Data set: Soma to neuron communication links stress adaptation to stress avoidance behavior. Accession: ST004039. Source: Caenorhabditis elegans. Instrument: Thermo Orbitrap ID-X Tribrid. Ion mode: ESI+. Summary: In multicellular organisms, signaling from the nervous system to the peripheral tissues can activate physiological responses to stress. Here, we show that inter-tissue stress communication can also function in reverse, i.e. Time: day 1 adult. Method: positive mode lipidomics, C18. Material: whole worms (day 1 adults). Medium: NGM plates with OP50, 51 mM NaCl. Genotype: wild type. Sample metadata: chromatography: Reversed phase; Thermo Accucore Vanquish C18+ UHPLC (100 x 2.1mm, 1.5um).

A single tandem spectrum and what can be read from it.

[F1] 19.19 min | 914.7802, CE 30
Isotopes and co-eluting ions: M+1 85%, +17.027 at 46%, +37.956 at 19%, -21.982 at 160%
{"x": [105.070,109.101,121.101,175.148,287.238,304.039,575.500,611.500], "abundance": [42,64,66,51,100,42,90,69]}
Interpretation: Ion formula probably C57H104NO7+. This scan alone may not settle the call.
